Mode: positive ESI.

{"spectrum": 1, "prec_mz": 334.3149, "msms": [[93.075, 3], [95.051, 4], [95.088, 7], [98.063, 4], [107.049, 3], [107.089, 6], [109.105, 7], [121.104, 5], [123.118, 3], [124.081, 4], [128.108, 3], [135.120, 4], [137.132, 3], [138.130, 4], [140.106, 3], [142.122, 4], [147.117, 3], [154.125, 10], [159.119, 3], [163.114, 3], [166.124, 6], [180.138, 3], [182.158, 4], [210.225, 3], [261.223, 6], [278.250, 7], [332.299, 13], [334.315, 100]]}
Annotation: Tentative composition C22H40NO+. A better scan would help confirm this. Confidence 0.71. RT = 12.7 min.
Annotated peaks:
  m/z 95.051 C6H7O+
  m/z 95.088 C7H11+
  m/z 107.049 C7H7O+
  m/z 123.118 C9H15+
  m/z 128.108 C7H14NO+
  m/z 137.132 C10H17+ (C12H23NO lost)
  m/z 138.130 C9H16N+ (C13H24O lost)
  m/z 140.106 C8H14NO+ (C14H26 lost)
  m/z 142.122 C8H16NO+ (C14H24 lost)
  m/z 147.117 C11H15+ (C11H25NO lost)
  m/z 154.125 C9H16NO+ (C13H24 lost)
  m/z 159.119 C12H15+ (C10H25NO lost)
  m/z 163.114 C11H15O+ (C11H25N lost)
  m/z 166.124 C10H16NO+ (C12H24 lost)
  m/z 180.138 C11H18NO+ (C11H22 lost)
  m/z 261.223 C18H29O+ (C4H11N lost)
  m/z 278.250 C18H32NO+ (C4H8 lost)
  m/z 334.315 precursor

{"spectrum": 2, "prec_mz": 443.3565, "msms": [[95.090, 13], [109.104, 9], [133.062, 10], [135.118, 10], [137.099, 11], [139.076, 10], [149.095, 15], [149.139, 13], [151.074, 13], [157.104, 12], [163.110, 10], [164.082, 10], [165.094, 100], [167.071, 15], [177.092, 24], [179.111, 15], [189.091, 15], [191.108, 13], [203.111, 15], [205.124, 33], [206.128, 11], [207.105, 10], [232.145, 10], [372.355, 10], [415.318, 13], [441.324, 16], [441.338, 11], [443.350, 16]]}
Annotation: Tentative composition C29H47O3+. The call may need more than this one scan. Some main peaks are unassigned, so the spectrum may be mixed. RT = 12.7 min

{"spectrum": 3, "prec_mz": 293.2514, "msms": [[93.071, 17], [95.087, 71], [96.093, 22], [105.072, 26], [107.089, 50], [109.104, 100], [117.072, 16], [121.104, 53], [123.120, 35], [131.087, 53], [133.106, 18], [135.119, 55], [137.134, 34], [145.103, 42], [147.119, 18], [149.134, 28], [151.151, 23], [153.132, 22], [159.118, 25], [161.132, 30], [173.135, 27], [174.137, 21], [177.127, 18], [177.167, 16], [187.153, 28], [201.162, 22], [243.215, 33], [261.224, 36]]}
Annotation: Ion formula C19H33O2+; adduct and structure open. Confidence 1.00. RT = 12.7 min.
Annotated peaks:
  m/z 93.071 C7H9+
  m/z 95.087 C7H11+ (C12H22O2 lost)
  m/z 105.072 C8H9+ (C11H24O2 lost)
  m/z 117.072 C9H9+ (C10H24O2 lost)
  m/z 131.087 C10H11+ (C9H22O2 lost)
  m/z 135.119 C10H15+ (C9H18O2 lost)
  m/z 137.134 C10H17+ (C9H16O2 lost)
  m/z 145.103 C11H13+ (C8H20O2 lost)
  m/z 149.134 C11H17+ (C8H16O2 lost)
  m/z 151.151 C11H19+ (C8H14O2 lost)
  m/z 159.118 C12H15+ (C7H18O2 lost)
  m/z 161.132 C12H17+ (C7H16O2 lost)
  m/z 177.127 C12H17O+ (C7H16O lost)
  m/z 177.167 C13H21+ (C6H12O2 lost)
  m/z 261.224 C18H29O+ (CH4O lost)

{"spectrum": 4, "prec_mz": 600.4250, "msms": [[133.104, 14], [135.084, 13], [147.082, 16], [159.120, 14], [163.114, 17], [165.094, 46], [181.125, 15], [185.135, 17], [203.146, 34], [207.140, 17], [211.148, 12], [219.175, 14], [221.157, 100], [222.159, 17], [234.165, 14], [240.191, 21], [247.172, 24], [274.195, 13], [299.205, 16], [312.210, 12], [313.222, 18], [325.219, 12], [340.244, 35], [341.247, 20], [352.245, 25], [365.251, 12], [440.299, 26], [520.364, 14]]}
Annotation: Unknown. RT = 12.7 min

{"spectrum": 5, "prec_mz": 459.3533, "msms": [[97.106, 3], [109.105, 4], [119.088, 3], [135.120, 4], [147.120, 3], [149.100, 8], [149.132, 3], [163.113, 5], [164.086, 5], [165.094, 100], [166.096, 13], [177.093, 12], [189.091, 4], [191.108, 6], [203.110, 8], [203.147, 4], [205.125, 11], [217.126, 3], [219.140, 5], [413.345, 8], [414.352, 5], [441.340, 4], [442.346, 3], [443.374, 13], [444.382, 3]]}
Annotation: Ion formula C29H47O4+; adduct and structure open. A better scan would help confirm this. Some main peaks are unassigned, so the spectrum may be mixed. RT = 12.7 min

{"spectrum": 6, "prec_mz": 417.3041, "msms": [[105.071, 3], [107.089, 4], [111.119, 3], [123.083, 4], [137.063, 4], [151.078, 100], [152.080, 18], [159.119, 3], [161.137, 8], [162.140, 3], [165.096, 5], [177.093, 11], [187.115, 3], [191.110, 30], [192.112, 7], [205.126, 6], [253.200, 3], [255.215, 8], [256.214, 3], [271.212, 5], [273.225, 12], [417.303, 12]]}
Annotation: Ranked ion formulas (unconfirmed): C23H45O4S+ 0.27. RT = 12.8 min

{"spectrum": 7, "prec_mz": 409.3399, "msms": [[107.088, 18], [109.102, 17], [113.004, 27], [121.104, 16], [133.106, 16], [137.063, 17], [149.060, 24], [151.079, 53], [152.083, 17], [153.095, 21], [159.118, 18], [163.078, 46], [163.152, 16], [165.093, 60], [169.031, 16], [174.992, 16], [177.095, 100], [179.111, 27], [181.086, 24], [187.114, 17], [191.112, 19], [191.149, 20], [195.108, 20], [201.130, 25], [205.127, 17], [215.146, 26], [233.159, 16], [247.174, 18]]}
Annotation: Small ions: 121.104 C9H13+, 109.102 C8H13+. RT = 12.8 min

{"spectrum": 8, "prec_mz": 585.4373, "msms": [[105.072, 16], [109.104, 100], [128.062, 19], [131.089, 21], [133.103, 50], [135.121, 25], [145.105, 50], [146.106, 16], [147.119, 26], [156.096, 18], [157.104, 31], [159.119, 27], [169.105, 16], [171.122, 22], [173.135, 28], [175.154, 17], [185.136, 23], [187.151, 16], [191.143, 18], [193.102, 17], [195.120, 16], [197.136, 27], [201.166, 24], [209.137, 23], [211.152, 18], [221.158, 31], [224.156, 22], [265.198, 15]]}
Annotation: Unassigned. RT = 12.8 min

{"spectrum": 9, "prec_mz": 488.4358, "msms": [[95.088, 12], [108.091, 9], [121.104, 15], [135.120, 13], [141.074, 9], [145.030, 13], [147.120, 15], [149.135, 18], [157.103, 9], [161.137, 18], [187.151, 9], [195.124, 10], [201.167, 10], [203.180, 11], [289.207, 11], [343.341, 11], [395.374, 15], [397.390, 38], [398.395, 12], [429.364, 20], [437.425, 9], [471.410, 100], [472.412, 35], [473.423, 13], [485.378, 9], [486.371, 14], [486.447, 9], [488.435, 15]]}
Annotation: Neutral losses: NH3 to 471.410, C3H9N to 429.364. Ranked ion formulas (unconfirmed): C28H58NO5+ 0.24. RT = 12.8 min

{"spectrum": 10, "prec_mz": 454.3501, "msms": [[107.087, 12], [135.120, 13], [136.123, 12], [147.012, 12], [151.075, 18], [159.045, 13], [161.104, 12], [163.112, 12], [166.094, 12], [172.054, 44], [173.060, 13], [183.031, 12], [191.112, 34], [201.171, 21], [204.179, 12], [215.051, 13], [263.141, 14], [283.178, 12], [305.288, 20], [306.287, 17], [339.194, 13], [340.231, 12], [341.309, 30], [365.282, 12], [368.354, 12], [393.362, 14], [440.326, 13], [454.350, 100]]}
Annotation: Small ions: 107.087 C8H11+. RT = 12.9 min

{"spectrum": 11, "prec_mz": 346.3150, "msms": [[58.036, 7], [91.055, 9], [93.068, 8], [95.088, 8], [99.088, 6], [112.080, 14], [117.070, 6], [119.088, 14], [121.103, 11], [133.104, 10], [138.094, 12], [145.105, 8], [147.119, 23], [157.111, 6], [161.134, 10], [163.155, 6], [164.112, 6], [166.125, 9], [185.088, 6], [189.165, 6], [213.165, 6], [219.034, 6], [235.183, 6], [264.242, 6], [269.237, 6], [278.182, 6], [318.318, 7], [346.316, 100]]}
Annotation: Neutral losses: CO to 318.318. Small ions: 166.125 C10H16NO+, 163.155 C6H19N4O+, 121.103 C9H13+, 95.088 C7H11+. RT = 13.2 min

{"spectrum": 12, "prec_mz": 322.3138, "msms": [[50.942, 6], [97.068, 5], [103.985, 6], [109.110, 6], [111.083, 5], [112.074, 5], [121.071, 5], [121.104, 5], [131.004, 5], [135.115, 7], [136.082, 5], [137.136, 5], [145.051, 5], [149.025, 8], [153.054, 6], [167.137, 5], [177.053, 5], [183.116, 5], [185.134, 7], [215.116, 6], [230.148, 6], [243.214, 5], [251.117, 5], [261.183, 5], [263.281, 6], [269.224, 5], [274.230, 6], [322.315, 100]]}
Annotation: Tentative composition C21H40NO+. A better scan would help confirm this. RT = 13.3 min

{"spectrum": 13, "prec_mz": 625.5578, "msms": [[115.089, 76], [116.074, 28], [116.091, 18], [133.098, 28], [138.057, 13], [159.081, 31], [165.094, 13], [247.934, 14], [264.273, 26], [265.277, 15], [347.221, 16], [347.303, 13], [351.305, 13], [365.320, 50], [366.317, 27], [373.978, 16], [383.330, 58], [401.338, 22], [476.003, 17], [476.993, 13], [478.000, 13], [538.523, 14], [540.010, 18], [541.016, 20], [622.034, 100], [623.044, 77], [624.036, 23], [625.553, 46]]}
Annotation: Tentative composition C37H73N2O5+. A better scan would help confirm this. RT = 13.3 min

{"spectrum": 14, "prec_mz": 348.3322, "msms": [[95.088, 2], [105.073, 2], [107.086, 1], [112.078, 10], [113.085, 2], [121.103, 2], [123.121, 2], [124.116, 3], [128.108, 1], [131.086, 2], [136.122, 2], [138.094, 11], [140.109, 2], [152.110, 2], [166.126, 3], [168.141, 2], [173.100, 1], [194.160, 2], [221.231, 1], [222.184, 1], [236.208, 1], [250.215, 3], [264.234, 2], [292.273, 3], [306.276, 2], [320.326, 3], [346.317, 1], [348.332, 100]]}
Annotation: Neutral losses: C4H8 to 292.273. Small ions: 140.109 C8H14NO+, 121.103 C9H13+, 112.078 C6H10NO+, 95.088 C7H11+. RT = 13.4 min

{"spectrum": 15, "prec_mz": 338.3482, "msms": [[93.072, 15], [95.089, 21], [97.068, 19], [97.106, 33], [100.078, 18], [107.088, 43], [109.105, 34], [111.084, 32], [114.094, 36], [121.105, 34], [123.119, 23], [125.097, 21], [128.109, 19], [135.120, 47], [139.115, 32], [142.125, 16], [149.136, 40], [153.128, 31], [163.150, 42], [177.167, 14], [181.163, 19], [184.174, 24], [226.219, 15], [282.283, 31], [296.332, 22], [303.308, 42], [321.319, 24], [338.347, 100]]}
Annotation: Small ions: 142.125 C8H16NO+, 123.119 C9H15+, 100.078 C5H10NO+, 93.072 C7H9+. RT = 13.5 min

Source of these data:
Species: Homo sapiens
MS platform: maXis
Study design: MS/MS data were collected from human stool samples in a time course study.
Method: maXis instrument, MS/MS
Material: stool
Dataset: Human Stool Study from Human Stool
Keywords: Human, Time Course, Stool
